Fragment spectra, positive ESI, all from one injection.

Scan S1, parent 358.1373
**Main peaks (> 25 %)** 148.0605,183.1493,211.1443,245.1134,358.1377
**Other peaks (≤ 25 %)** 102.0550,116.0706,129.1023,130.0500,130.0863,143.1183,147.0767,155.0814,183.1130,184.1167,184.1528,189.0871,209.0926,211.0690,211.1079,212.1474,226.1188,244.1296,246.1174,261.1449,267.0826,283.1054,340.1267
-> C16H21N3NaO5+; most likely C16H21N3O5 as [M+Na]+. No structure assigned. This ion alone may not settle the call. RT 44 s.
Fragment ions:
- 102.0550 C4H8NO2+
- 129.1023 C6H13N2O+
- 130.0500 C5H8NO3+
- 148.0605 C5H10NO4+
- 183.1130 C9H15N2O2+
- 183.1493 C10H19N2O+
- 189.0871 C7H13N2O4+
- 211.1079 C10H15N2O3+
- 211.1443 C11H19N2O2+
- 226.1188 C10H16N3O3+
- 244.1296 C10H18N3O4+
- 245.1134 C10H17N2O5+
- 283.1054 C14H16N2NaO3+ (C2H5NO2 lost)
- 340.1267 C16H19N3NaO4+ (H2O lost)
- 358.1377 precursor

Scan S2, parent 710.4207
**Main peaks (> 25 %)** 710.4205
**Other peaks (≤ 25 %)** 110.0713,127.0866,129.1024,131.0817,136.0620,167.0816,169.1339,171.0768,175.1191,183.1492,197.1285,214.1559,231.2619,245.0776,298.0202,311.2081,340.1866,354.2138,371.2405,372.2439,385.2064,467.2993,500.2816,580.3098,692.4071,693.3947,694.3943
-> Losses from the precursor: NH3 to 693.3947. By mass alone: 171.0768 C7H11N2O3+, 169.1339 C9H17N2O+, 167.0816 C8H11N2O2+, 136.0620 C5H6N5+, 131.0817 C5H11N2O2+, 129.1024 C6H13N2O+, 127.0866 C6H11N2O+, 110.0713 C5H8N3+. Formula: undetermined. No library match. RT 112 s.

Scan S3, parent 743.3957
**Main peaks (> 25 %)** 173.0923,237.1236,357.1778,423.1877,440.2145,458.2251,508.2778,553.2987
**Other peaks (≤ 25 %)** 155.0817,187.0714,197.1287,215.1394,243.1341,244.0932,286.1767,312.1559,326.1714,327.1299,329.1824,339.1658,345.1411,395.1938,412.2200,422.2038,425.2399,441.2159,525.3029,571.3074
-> By mass alone: 173.0923 C7H13N2O3+, 155.0817 C7H11N2O2+. Formula: undetermined. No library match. RT 171 s.

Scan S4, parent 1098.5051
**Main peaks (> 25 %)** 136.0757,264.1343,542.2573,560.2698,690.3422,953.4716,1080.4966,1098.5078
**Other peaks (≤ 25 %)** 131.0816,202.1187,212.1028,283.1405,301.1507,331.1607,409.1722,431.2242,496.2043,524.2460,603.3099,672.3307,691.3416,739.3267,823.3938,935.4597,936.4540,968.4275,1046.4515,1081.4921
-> Losses from the precursor: H2O to 1080.4966, C6H10O5 to 936.4540. By mass alone: 136.0757 C8H10NO+, 131.0816 C5H11N2O2+. Formula: undetermined. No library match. RT 87 s.

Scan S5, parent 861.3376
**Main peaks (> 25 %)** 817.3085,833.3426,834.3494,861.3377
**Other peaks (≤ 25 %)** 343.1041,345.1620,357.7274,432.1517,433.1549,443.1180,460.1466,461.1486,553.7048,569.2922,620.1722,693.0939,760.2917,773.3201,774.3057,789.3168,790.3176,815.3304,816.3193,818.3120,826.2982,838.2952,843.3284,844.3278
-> Losses from the precursor: H2O to 843.3284, CO to 833.3426, CH2O2 to 815.3304. Formula: undetermined. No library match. RT 80 s.

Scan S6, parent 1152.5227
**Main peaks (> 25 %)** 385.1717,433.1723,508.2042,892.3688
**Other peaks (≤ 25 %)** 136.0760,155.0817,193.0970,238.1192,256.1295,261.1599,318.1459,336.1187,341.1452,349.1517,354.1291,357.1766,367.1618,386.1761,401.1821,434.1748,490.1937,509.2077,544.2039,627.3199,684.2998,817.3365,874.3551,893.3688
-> By mass alone: 155.0817 C7H11N2O2+, 136.0760 C8H10NO+. Formula: undetermined. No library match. RT 169 s.

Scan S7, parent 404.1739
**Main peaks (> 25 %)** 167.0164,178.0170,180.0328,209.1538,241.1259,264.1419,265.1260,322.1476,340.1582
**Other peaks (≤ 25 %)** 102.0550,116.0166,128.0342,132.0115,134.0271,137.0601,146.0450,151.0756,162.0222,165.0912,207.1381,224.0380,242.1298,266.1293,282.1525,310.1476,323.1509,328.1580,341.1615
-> Ion formula probably C18H30NO7S+. RT 332 s.
Fragment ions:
- 102.0550 C4H8NO2+
- 116.0166 C4H6NOS+
- 128.0342 C5H6NO3+
- 132.0115 C4H6NO2S+
- 134.0271 C4H8NO2S+
- 137.0601 C8H9O2+
- 146.0450 C5H8NO4+
- 151.0756 C9H11O2+
- 162.0222 C5H8NO3S+
- 165.0912 C10H13O2+
- 167.0164 C8H7O2S+
- 178.0170 C5H8NO4S+
- 180.0328 C5H10NO4S+
- 207.1381 C13H19O2+
- 209.1538 C13H21O2+
- 241.1259 C13H21O2S+
- 264.1419 C15H22NOS+
- 265.1260 C15H21O2S+
- 282.1525 C15H24NO2S+
- 310.1476 C16H24NO3S+ (C2H6O4 lost)
- 322.1476 C17H24NO3S+ (CH6O4 lost)
- 328.1580 C16H26NO4S+ (C2H4O3 lost)
- 340.1582 C17H26NO4S+ (CH2O2 + H2O lost)
Candidates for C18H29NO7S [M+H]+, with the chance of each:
- CC(C)CCCCCC(=O)CCCC(=O)ON1C(=O)CC(S(C)(=O)=O)C1=O, p=13%
- none of these, p=87%

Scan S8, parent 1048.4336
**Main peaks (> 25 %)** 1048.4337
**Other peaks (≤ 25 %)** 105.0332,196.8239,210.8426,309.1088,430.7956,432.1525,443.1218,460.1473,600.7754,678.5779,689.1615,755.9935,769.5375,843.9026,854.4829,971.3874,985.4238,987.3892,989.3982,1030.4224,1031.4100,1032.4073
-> Losses from the precursor: NH3 to 1031.4100, H2O to 1030.4224. Formula: undetermined. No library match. RT 58 s.

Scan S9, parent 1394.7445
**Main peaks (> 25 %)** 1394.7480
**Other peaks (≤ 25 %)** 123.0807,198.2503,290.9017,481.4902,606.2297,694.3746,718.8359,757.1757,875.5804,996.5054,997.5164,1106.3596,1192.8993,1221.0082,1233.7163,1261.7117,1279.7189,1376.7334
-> Losses from the precursor: H2O to 1376.7334. By mass alone: 123.0807 C8H11O+. Formula: undetermined. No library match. RT 460 s.

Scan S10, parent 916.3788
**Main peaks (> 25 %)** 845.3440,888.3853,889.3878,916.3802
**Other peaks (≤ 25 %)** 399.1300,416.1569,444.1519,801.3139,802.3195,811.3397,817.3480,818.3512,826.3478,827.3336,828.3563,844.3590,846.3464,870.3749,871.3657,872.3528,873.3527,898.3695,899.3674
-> Losses from the precursor: H2O to 898.3695, CO to 888.3853, CH2O2 to 870.3749. Formula: undetermined. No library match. RT 90 s.

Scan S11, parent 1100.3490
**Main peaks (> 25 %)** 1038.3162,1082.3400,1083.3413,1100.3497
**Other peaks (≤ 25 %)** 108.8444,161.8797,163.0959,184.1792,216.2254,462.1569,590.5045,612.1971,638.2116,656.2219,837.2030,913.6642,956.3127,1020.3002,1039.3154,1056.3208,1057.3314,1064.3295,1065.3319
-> Losses from the precursor: H2O to 1082.3400, 2 H2O to 1064.3295. Formula: undetermined. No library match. RT 40 s.

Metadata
Species: Pseudomonas sp. GM30
Acquired on: Q Exactive
This injection: extract: methanol-water (1:1); medium: R2A; strain: Pseudomonas sp. GM30; material: culture supernatant; method: C18 reverse phase, positive mode, Q Exactive
Data set: Populus trees 153 microbial isolates
